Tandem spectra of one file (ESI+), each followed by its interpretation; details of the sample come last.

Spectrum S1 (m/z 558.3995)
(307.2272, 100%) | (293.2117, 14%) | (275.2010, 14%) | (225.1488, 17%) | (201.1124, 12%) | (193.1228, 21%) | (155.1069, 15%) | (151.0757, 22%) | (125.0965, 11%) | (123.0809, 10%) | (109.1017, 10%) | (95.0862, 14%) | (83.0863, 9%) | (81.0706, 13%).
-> Best ion formula, uncertain: C30H56NO8+. Retention 9.8 min.
Peaks:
- 81.0706: C6H9+
- 83.0863: C6H11+
- 95.0862: C7H11+
- 109.1017: C8H13+
- 123.0809: C8H11O+
- 125.0965: C8H13O+
- 151.0757: C9H11O2+
- 155.1069: C9H15O2+
- 193.1228: C12H17O2+
- 201.1124: C10H17O4+
- 225.1488: C13H21O3+
- 275.2010: C18H27O2+
- 293.2117: C18H29O3+
- 307.2272: C19H31O3+

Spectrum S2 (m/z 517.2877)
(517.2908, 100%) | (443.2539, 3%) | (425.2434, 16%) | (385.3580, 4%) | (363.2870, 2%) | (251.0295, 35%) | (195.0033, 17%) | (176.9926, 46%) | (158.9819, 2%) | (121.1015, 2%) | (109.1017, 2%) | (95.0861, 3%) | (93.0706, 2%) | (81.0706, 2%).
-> Tentatively the lipid LPG O-18:2 (C24H47O8P, [M+Na]+). Retention 9.8 min.
Peaks:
- 81.0706: C6H9+
- 95.0861: C7H11+
- 109.1017: C8H13+
- 176.9926: C3H7NaO5P+
- 195.0033: C3H9NaO6P+
- 251.0295: C6H13NaO7P+
- 363.2870: C21H40NaO3+
- 425.2434: C21H39NaO5P+ (C3H8O3 lost)
- 443.2539: C21H41NaO6P+ (C3H6O2 lost)
- 517.2908: C24H47NaO8P+ (precursor)

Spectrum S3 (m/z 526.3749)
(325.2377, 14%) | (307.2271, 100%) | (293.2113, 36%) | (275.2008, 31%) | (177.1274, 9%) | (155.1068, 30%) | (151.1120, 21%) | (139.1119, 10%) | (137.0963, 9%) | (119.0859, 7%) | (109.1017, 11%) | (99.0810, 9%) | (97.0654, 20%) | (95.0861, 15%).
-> Best ion formula, uncertain: C29H52NO7+. Retention 9.9 min.
Peaks:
- 95.0861: C7H11+
- 97.0654: C6H9O+
- 99.0810: C6H11O+
- 109.1017: C8H13+
- 119.0859: C9H11+
- 137.0963: C9H13O+
- 139.1119: C9H15O+
- 151.1120: C10H15O+
- 155.1068: C9H15O2+
- 177.1274: C12H17O+
- 275.2008: C18H27O2+
- 293.2113: C18H29O3+
- 307.2271: C19H31O3+
- 325.2377: C19H33O4+

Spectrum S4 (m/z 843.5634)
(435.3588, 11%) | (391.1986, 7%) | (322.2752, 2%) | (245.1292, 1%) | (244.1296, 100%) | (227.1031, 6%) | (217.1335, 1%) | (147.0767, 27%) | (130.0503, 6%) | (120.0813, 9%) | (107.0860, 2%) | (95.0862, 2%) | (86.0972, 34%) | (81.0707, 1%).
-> Best ion formula, uncertain: C45H75N6O9+. Retention 9.9 min.
Peaks:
- 86.0972: C5H12N+
- 120.0813: C8H10N+
- 130.0503: C5H8NO3+
- 147.0767: C5H11N2O3+
- 227.1031: C10H15N2O4+
- 244.1296: C10H18N3O4+
- 435.3588: C26H47N2O3+

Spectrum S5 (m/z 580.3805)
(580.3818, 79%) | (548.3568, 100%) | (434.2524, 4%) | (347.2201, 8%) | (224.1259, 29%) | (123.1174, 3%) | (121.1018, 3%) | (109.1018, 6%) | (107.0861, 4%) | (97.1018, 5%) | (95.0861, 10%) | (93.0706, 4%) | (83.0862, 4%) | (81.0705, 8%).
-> Best ion formula, uncertain: C30H55NNaO8+. This ion alone may not settle the call. Retention 9.9 min.
Peaks:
- 81.0705: C6H9+
- 83.0862: C6H11+
- 93.0706: C7H9+
- 95.0861: C7H11+
- 97.1018: C7H13+
- 109.1018: C8H13+
- 224.1259: C10H19NNaO3+
- 347.2201: C19H32NaO4+
- 434.2524: C22H37NNaO6+
- 548.3568: C29H51NNaO7+ (CH4O lost)
- 580.3818: C30H55NNaO8+ (precursor)

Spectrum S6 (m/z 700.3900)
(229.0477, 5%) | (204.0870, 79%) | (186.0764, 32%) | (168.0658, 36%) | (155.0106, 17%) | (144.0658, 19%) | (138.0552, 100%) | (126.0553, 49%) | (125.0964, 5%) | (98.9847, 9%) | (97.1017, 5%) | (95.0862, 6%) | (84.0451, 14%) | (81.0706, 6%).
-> Best ion formula, uncertain: C35H58NO13+. Retention 9.9 min.
Peaks:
- 81.0706: C6H9+
- 84.0451: C4H6NO+
- 95.0862: C7H11+
- 97.1017: C7H13+
- 125.0964: C8H13O+
- 126.0553: C6H8NO2+
- 138.0552: C7H8NO2+
- 144.0658: C6H10NO3+
- 168.0658: C8H10NO3+
- 186.0764: C8H12NO4+
- 204.0870: C8H14NO5+

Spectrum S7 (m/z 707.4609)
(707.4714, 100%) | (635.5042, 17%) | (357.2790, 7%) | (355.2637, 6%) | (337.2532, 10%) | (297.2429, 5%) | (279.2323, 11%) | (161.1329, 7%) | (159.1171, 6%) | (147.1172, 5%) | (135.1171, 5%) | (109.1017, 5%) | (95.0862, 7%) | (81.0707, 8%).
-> Fragments with one fitting formula: 161.1329 C12H17+, 159.1171 C12H15+, 147.1172 C11H15+, 135.1171 C10H15+, 109.1017 C8H13+, 95.0862 C7H11+, 81.0707 C6H9+. No formula scored well. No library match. Retention 10.0 min.

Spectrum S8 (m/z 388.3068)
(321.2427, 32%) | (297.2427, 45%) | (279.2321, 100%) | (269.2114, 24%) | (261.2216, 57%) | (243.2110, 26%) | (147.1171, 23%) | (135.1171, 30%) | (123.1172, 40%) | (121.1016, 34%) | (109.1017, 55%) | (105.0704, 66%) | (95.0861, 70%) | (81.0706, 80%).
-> Likely formula C21H38O5 ([M+NH4]+, ion C21H42NO5+). A better scan would help confirm this. Retention 10.0 min.
Peaks:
- 81.0706: C6H9+
- 95.0861: C7H11+
- 105.0704: C8H9+
- 109.1017: C8H13+
- 121.1016: C9H13+
- 123.1172: C9H15+
- 135.1171: C10H15+
- 147.1171: C11H15+
- 243.2110: C18H27+
- 261.2216: C18H29O+
- 269.2114: C16H29O3+
- 279.2321: C18H31O2+
- 297.2427: C18H33O3+ (C3H9NO2 lost)
- 321.2427: C20H33O3+ (CH9NO2 lost)
Candidates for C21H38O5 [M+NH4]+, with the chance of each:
- CCCCCCC(CC1OC1CCCCCCCC(=O)OC)OC(C)=O: 0.13
- none of these: 0.87

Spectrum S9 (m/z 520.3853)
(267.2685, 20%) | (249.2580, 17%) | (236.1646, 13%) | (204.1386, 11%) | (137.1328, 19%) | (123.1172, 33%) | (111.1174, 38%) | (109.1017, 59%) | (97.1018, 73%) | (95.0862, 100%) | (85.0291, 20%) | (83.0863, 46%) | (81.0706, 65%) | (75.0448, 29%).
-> Ranked ion formulas (unconfirmed): C27H54NO8+, score 0.80. Under C27H54NO8+: peaks explained: 267.2685 C18H35O+, 249.2580 C18H33+, 236.1646 C14H22NO2+, 204.1386 C13H18NO+, 137.1328 C10H17+, 123.1172 C9H15+, 111.1174 C8H15+, 109.1017 C8H13+, 97.1018 C7H13+, 95.0862 C7H11+, 85.0291 C4H5O2+, 83.0863 C6H11+, 81.0706 C6H9+, 75.0448 C3H7O2+. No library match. Retention 10.0 min.

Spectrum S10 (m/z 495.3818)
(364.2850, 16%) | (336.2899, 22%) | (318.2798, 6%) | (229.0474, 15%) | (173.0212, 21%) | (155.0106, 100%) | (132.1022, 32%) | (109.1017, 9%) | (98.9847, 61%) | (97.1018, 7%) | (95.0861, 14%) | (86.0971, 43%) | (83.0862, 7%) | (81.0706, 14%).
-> Fragments with one fitting formula: 132.1022 C6H14NO2+, 109.1017 C8H13+, 97.1018 C7H13+, 95.0861 C7H11+, 86.0971 C5H12N+, 83.0862 C6H11+, 81.0706 C6H9+. No formula scored well. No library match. Retention 10.0 min.

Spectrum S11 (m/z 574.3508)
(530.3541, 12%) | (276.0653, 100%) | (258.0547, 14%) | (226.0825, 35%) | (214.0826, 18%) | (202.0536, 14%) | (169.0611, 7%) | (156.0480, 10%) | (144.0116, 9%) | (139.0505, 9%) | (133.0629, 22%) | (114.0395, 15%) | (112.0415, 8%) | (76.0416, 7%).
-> Fragments with one fitting formula: 169.0611 C7H9N2O3+, 139.0505 C6H7N2O2+. No formula scored well. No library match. Retention 10.0 min.

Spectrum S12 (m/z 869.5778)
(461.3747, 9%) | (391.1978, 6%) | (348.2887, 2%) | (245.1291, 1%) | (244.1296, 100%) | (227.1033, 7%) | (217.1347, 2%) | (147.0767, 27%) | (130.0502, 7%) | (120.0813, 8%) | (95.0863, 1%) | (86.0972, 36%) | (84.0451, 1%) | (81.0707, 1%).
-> Likely formula C47H76N6O9 ([M+H]+, ion C47H77N6O9+). Retention 10.0 min.
Peaks:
- 86.0972: C5H12N+
- 120.0813: C8H10N+
- 130.0502: C5H8NO3+
- 147.0767: C5H11N2O3+
- 227.1033: C10H15N2O4+
- 244.1296: C10H18N3O4+
- 461.3747: C28H49N2O3+

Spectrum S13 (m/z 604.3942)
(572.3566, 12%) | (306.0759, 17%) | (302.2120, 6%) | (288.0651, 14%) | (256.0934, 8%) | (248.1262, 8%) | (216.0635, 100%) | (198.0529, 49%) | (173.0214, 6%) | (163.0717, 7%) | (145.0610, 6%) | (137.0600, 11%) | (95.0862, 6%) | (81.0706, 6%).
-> Fragments with one fitting formula: 145.0610 C5H9N2O3+, 95.0862 C7H11+, 81.0706 C6H9+. No formula scored well. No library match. Retention 10.0 min.

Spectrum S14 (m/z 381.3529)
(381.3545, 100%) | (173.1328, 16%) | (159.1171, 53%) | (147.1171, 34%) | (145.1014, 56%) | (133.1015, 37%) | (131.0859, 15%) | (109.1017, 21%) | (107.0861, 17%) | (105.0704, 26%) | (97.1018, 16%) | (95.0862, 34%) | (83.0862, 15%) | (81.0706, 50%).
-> Likely formula C28H48O2 ([M+H-2H2O]+, ion C28H45+). Retention 10.0 min.
Peaks:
- 81.0706: C6H9+
- 83.0862: C6H11+
- 95.0862: C7H11+
- 97.1018: C7H13+
- 105.0704: C8H9+
- 107.0861: C8H11+
- 109.1017: C8H13+
- 131.0859: C10H11+
- 133.1015: C10H13+
- 145.1014: C11H13+
- 147.1171: C11H15+
- 159.1171: C12H15+
- 173.1328: C13H17+
- 381.3545: C28H45+ (precursor)
Candidates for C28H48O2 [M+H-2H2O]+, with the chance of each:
- CC(C)C(C)CCC(C)C1CCC2C3C(O)C=C4CC(O)CCC4(C)C3CCC12C: 0.10
- none of these: 0.90

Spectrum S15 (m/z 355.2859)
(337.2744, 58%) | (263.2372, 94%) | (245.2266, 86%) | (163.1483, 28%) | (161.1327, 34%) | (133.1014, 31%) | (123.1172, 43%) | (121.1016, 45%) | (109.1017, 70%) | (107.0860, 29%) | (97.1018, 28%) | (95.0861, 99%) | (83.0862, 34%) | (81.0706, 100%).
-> Likely formula C21H38O4 ([M+H]+, ion C21H39O4+). Retention 10.0 min.
Peaks:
- 81.0706: C6H9+
- 83.0862: C6H11+
- 95.0861: C7H11+
- 97.1018: C7H13+
- 107.0860: C8H11+
- 109.1017: C8H13+
- 121.1016: C9H13+
- 123.1172: C9H15+
- 133.1014: C10H13+
- 161.1327: C12H17+
- 163.1483: C12H19+
- 245.2266: C18H29+
- 263.2372: C18H31O+ (C3H8O3 lost)
- 337.2744: C21H37O3+ (H2O lost)

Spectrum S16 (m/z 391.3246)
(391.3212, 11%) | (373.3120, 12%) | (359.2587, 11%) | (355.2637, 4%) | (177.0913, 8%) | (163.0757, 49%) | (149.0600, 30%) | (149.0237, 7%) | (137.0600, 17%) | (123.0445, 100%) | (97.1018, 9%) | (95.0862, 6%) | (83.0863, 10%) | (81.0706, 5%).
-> Fragments with one fitting formula: 123.0445 C7H7O2+, 97.1018 C7H13+, 95.0862 C7H11+, 83.0863 C6H11+, 81.0706 C6H9+. Ranked ion formulas (unconfirmed): C22H47O3S+, score 0.39. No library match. Retention 10.0 min.

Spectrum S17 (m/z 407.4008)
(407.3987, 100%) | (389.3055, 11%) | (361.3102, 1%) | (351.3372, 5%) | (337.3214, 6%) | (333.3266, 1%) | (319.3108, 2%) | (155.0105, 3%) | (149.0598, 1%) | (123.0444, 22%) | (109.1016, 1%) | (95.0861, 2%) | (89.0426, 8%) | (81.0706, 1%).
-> Neutral losses: C4H8 to 351.3372. Fragments with one fitting formula: 123.0444 C7H7O2+, 109.1016 C8H13+, 95.0861 C7H11+, 81.0706 C6H9+. No formula scored well. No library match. Retention 10.0 min.

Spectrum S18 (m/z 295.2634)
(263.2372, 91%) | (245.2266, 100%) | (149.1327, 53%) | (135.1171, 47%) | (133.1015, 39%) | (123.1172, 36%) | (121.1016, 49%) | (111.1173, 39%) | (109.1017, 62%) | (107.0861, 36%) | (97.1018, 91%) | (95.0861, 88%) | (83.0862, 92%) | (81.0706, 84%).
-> Likely formula C19H34O2 ([M+H]+, ion C19H35O2+). Retention 10.0 min.
Peaks:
- 81.0706: C6H9+
- 83.0862: C6H11+
- 95.0861: C7H11+
- 97.1018: C7H13+
- 107.0861: C8H11+
- 109.1017: C8H13+
- 111.1173: C8H15+
- 121.1016: C9H13+
- 123.1172: C9H15+
- 133.1015: C10H13+
- 135.1171: C10H15+
- 149.1327: C11H17+
- 245.2266: C18H29+ (CH6O2 lost)
- 263.2372: C18H31O+ (CH4O lost)

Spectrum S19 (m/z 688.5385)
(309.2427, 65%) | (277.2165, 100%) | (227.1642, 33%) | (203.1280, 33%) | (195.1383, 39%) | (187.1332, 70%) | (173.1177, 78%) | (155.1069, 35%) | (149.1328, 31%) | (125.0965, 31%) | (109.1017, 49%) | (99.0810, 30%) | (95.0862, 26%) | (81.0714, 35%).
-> Fragments with one fitting formula: 173.1177 C9H17O3+, 149.1328 C11H17+, 125.0965 C8H13O+, 109.1017 C8H13+, 99.0810 C6H11O+, 95.0862 C7H11+. Ranked ion formulas (unconfirmed): C38H74NO9+, score 0.39. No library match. Retention 10.1 min.

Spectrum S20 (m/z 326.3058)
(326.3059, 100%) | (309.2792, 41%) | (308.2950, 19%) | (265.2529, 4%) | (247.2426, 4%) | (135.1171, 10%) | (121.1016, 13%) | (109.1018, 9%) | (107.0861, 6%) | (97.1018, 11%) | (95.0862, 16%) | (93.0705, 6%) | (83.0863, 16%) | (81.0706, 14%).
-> Tentatively the lipid NAE 18:1 (C20H39NO2, [M+H]+). Retention 10.1 min.
Peaks:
- 81.0706: C6H9+
- 83.0863: C6H11+
- 93.0705: C7H9+
- 95.0862: C7H11+
- 97.1018: C7H13+
- 107.0861: C8H11+
- 109.1018: C8H13+
- 121.1016: C9H13+
- 135.1171: C10H15+
- 247.2426: C18H31+ (C2H9NO2 lost)
- 265.2529: C18H33O+ (C2H7NO lost)
- 308.2950: C20H38NO+ (H2O lost)
- 309.2792: C20H37O2+ (NH3 lost)
- 326.3059: C20H40NO2+ (precursor)

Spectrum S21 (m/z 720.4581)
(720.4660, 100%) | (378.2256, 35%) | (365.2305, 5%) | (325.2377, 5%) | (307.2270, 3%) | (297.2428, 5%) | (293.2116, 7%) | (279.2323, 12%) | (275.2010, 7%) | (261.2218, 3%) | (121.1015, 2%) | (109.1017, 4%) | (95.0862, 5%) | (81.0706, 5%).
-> Fragments with one fitting formula: 121.1015 C9H13+, 109.1017 C8H13+, 95.0862 C7H11+, 81.0706 C6H9+. No formula scored well. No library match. Retention 10.1 min.

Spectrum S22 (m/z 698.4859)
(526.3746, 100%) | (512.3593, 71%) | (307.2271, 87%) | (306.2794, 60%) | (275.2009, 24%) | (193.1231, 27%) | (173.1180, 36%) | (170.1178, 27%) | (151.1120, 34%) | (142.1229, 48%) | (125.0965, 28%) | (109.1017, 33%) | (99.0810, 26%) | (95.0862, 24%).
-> Best ion formula, uncertain: C38H68NO10+. Retention 10.1 min.
Peaks:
- 95.0862: C7H11+
- 99.0810: C6H11O+
- 109.1017: C8H13+
- 125.0965: C8H13O+
- 142.1229: C8H16NO+
- 151.1120: C10H15O+
- 170.1178: C9H16NO2+
- 173.1180: C9H17O3+
- 193.1231: C12H17O2+
- 275.2009: C18H27O2+
- 306.2794: C20H36NO+
- 307.2271: C19H31O3+
- 512.3593: C28H50NO7+
- 526.3746: C29H52NO7+

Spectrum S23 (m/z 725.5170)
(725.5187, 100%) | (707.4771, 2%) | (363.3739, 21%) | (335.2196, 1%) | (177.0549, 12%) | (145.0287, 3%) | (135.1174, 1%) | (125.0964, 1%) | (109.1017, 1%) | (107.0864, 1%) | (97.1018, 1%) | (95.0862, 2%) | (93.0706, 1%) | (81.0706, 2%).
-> Fragments with one fitting formula: 109.1017 C8H13+, 107.0864 C8H11+, 95.0862 C7H11+, 81.0706 C6H9+. No formula scored well. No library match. Retention 10.1 min.

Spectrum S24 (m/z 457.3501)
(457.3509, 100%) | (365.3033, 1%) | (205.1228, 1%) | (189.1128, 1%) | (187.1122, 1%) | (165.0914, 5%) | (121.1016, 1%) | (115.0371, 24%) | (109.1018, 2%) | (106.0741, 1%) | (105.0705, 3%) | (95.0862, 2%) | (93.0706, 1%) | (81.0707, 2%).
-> Fragments with one fitting formula: 109.1018 C8H13+, 105.0705 C8H9+, 95.0862 C7H11+, 93.0706 C7H9+, 81.0707 C6H9+. No formula scored well. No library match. Retention 10.2 min.

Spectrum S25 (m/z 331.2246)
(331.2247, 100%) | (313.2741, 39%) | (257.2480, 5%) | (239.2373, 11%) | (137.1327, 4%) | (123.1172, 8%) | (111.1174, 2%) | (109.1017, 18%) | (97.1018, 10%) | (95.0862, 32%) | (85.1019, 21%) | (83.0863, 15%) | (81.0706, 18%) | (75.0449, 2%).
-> The ion is C19H32NaO3+. This ion alone may not settle the call. Retention 10.2 min.
Peaks:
- 75.0449: C3H7O2+
- 81.0706: C6H9+
- 83.0863: C6H11+
- 85.1019: C6H13+
- 95.0862: C7H11+
- 97.1018: C7H13+
- 109.1017: C8H13+
- 111.1174: C8H15+
- 123.1172: C9H15+
- 137.1327: C10H17+
- 239.2373: C16H31O+ (C3HNaO2 lost)
- 331.2247: C19H32NaO3+ (precursor)

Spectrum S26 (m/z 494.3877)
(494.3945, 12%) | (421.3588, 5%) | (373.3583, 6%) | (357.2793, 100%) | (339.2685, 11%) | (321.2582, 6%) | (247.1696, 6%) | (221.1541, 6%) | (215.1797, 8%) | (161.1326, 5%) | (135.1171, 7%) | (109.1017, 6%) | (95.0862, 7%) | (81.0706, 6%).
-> Likely formula C29H48O5 ([M+NH4]+, ion C29H52NO5+). Much of the strong signal is not assigned to this ion. Retention 10.2 min.

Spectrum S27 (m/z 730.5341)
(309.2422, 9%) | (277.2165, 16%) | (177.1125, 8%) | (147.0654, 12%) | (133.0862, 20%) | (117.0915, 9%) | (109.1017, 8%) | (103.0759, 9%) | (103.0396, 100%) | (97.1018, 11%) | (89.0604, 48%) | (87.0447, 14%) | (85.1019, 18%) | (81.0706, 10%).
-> Likely formula C36H72O13 ([M+NH4]+, ion C36H76NO13+). A better scan would help confirm this. Retention 10.2 min.
Peaks:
- 81.0706: C6H9+
- 85.1019: C6H13+
- 87.0447: C4H7O2+
- 89.0604: C4H9O2+
- 97.1018: C7H13+
- 103.0396: C4H7O3+
- 103.0759: C5H11O2+
- 109.1017: C8H13+
- 117.0915: C6H13O2+
- 133.0862: C6H13O3+
- 147.0654: C6H11O4+
- 177.1125: C8H17O4+
- 277.2165: C18H29O2+
- 309.2422: C19H33O3+
Candidates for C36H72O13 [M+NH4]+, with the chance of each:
- CCCCCCCCCCCCCCOCCOCCOCCOCCOCCOCCOCCOCCOCCOCCOCC(=O)O: 0.31
- none of these: 0.69

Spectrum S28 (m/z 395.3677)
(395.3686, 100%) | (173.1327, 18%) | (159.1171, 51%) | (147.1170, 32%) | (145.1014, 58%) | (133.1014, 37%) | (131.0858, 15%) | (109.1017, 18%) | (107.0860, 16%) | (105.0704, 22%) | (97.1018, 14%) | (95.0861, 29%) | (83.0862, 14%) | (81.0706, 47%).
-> Best ion formula, uncertain: C29H47+. Retention 10.2 min.
Peaks:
- 81.0706: C6H9+
- 83.0862: C6H11+
- 95.0861: C7H11+
- 97.1018: C7H13+
- 105.0704: C8H9+
- 107.0860: C8H11+
- 109.1017: C8H13+
- 131.0858: C10H11+
- 133.1014: C10H13+
- 145.1014: C11H13+
- 147.1170: C11H15+
- 159.1171: C12H15+
- 173.1327: C13H17+
- 395.3686: C29H47+ (precursor)
Candidates, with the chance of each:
- Ikshusterol, CCC(CCC(C)C1CCC2C3C(O)C=C4CC(O)CCC4(C)C3CCC12C)C(C)C as [M+H-2H2O]+: 0.19
- Stigmast-4-ene-3,6-diol, CCC(CCC(C)C1CCC2C3CC(O)C4=CC(O)CCC4(C)C3CCC12C)C(C)C as [M+H-2H2O]+: 0.04
- CCC(CCC(C)C1CCC2C3C=CC4=CC=CCC4(C)C3CCC12C)C(C)C as [M+H]+: 0.04
- none of these: 0.73

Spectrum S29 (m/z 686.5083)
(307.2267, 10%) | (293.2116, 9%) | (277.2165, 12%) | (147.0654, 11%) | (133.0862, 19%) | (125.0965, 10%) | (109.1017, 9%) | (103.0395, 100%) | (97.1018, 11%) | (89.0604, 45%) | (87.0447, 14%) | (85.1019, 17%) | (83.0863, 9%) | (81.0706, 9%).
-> Likely formula C34H68O12 ([M+NH4]+, ion C34H72NO12+). A better scan would help confirm this. Retention 10.2 min.
Peaks:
- 81.0706: C6H9+
- 83.0863: C6H11+
- 85.1019: C6H13+
- 87.0447: C4H7O2+
- 89.0604: C4H9O2+
- 97.1018: C7H13+
- 103.0395: C4H7O3+
- 109.1017: C8H13+
- 125.0965: C8H13O+
- 133.0862: C6H13O3+
- 147.0654: C6H11O4+
- 277.2165: C18H29O2+
- 293.2116: C18H29O3+
- 307.2267: C19H31O3+
Candidates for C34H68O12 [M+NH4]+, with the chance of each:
- CCCCCCCCCCCCCCOCCOCCOCCOCCOCCOCCOCCOCCOCCOCC(=O)O: 0.31
- none of these: 0.69

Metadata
Sample origin: Mus musculus
Acquired on: Q Exactive
Preparation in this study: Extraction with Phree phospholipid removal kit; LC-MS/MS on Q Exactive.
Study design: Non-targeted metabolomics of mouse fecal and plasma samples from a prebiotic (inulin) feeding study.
Extract: Phree phospholipid removal kit
Treatment: inulin prebiotic
Material: feces
Dataset: Plasma and Fecal Samples
MassIVE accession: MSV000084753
